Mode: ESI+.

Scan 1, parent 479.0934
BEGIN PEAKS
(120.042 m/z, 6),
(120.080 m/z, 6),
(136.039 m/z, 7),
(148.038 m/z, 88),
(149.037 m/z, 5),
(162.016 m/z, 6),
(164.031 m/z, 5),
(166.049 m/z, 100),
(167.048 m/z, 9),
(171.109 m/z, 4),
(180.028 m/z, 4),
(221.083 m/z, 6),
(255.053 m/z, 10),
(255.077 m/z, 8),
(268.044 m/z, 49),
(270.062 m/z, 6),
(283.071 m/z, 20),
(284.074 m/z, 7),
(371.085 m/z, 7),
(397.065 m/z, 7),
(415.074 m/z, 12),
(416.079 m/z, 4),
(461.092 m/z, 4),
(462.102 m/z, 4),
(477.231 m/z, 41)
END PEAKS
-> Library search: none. Ranked ion formulas (unconfirmed): C20H19N2O12+, score 0.52. Under C20H19N2O12+: fragments: 415.074 C19H15N2O9+, 397.065 C19H13N2O8+, 371.085 C18H15N2O7+, 283.071 C15H11N2O4+, 268.044 C11H10NO7+, 180.028 C8H6NO4+, 167.048 C12H7O+, 166.049 C8H8NO3+, 148.038 C8H6NO2+, 136.039 C7H6NO2+, 120.080 C8H10N+. Precursor loses CH2O2 + H2O to 415.074. RT 2.9 min.

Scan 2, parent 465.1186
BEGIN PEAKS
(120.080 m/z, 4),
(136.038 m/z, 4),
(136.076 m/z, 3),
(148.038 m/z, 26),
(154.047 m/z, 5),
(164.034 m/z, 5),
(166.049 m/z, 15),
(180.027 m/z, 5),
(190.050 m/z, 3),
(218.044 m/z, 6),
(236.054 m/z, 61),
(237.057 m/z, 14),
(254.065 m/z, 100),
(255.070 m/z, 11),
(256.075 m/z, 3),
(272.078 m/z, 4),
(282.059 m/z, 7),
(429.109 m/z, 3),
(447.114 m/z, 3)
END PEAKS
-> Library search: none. Formula: undetermined. RT 3.1 min.

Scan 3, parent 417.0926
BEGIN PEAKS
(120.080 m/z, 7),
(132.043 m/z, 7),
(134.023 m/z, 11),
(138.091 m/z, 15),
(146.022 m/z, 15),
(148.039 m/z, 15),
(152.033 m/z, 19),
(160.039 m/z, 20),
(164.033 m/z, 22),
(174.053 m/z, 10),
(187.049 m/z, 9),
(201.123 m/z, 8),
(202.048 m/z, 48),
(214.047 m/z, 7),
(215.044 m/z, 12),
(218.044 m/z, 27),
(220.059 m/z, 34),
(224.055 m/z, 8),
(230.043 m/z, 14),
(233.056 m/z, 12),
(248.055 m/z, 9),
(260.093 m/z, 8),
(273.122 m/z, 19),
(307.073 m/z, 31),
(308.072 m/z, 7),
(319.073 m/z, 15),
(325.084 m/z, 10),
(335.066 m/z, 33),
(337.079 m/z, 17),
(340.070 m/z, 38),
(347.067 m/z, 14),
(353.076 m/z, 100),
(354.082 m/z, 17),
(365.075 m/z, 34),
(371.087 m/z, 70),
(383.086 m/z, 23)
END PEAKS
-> Ion formula probably C19H17N2O9+. This ion alone may not settle the call. RT 3.2 min.
Peak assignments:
  371.087 C18H15N2O7+
  353.076 C18H13N2O6+
  337.079 C18H13N2O5+
  335.066 C18H11N2O5+
  248.055 C12H10NO5+
  224.055 C10H10NO5+
  220.059 C11H10NO4+
  218.044 C11H8NO4+
  215.044 C11H7N2O3+
  202.048 C11H8NO3+
  187.049 C10H7N2O2+
  164.033 C8H6NO3+
  160.039 C9H6NO2+
  152.033 C7H6NO3+
  148.039 C8H6NO2+
  134.023 C7H4NO2+
  120.080 C8H10N+

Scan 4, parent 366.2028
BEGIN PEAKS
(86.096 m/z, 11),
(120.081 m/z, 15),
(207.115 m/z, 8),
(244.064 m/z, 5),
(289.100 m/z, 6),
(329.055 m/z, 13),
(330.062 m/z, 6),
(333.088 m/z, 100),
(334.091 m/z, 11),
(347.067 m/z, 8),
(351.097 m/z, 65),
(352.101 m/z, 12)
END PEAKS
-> Ion formula probably C18H28N3O5+. This spectrum alone may not be enough to confirm it. Some main peaks are unassigned, so the spectrum may be mixed. RT 3.3 min.

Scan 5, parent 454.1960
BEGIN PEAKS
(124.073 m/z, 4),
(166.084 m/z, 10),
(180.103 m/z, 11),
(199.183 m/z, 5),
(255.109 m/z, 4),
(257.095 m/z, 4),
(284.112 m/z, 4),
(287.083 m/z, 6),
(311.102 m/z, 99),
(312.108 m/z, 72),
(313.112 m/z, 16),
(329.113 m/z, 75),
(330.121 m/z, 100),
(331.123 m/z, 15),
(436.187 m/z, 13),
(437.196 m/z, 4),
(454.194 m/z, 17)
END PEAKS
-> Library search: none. Ranked ion formulas (unconfirmed): C22H27F3N3O4+, score 0.15. RT 3.7 min.

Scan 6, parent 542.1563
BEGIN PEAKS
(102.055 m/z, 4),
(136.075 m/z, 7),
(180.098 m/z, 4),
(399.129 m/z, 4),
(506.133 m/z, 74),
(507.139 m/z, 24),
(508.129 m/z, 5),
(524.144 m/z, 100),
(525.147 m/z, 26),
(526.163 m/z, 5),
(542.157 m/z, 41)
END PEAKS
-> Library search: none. Ranked ion formulas (unconfirmed): C29H24N3O8+, score 0.19. Precursor loses H2O to 524.144, 2 H2O to 506.133. Small ions: 136.075 C8H10NO+. RT 3.8 min.

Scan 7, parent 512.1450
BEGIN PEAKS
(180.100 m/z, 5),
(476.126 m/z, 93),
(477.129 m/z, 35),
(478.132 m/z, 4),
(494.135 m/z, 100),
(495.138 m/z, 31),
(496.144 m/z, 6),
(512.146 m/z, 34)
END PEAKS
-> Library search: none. Ranked ion formulas (unconfirmed): C22H24F2N3O9+, score 0.23. RT 3.9 min.

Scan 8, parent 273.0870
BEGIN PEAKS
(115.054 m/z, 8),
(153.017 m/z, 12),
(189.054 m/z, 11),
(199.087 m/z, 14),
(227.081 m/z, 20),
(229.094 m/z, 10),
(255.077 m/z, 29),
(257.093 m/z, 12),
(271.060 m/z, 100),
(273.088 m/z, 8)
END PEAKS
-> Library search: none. Formula: undetermined. Precursor loses CH2O2 to 227.081, C2H2O3 to 199.087. Small ions: 115.054 C9H7+. RT 4.4 min.

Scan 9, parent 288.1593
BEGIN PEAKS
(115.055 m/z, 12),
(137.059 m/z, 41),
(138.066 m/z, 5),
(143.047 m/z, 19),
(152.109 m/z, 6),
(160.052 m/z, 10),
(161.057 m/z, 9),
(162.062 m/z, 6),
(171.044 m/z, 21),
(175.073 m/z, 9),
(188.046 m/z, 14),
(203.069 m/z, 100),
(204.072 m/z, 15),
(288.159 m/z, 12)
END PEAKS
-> Ion formula probably C17H22NO3+. A better scan would help confirm this. RT 4.8 min.
Peak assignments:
  288.159 C17H22NO3+ precursor
  203.069 C12H11O3+
  188.046 C11H8O3+•
  137.059 C8H9O2+

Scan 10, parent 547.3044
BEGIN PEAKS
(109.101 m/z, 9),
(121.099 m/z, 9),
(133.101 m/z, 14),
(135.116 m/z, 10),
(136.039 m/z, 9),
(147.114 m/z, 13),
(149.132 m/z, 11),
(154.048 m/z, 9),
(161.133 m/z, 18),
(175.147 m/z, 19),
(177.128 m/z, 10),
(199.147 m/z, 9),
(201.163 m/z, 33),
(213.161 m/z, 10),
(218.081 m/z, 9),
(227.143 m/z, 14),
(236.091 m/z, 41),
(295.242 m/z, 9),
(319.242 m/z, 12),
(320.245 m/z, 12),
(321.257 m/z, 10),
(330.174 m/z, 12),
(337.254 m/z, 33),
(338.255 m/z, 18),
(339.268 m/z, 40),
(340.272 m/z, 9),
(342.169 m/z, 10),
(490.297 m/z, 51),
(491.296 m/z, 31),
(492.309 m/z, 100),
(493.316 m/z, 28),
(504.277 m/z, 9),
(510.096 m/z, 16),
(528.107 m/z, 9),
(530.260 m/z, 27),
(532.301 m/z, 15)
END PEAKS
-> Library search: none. Formula: undetermined. Small ions: 161.133 C12H17+, 149.132 C11H17+, 135.116 C10H15+, 133.101 C10H13+, 109.101 C8H13+. RT 5.6 min.

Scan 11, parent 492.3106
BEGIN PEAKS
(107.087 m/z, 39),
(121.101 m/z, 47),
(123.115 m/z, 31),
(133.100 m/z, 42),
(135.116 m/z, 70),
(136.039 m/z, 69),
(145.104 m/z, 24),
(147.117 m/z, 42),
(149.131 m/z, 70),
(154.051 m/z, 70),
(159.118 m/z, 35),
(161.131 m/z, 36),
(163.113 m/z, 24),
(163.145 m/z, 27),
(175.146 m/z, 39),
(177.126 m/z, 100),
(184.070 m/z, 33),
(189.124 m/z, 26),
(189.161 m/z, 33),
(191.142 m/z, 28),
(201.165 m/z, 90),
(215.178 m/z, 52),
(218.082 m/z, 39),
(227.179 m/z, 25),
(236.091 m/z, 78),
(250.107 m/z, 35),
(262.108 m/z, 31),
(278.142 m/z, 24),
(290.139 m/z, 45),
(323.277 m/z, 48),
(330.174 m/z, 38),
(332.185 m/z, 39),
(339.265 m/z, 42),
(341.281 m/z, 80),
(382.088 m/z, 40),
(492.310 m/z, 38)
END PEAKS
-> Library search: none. Formula: undetermined. Small ions: 161.131 C12H17+, 147.117 C11H15+, 135.116 C10H15+, 133.100 C10H13+, 121.101 C9H13+. RT 6.1 min.

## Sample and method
Source: Homo sapiens
Acquired on: impact
Treatment: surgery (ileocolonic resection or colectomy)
Clinical group: Crohn's disease
Material: feces
Project: SEED Grants - IBD Fecal
Tags: GNPS, IBD, Fecal, Metabolomics
Repository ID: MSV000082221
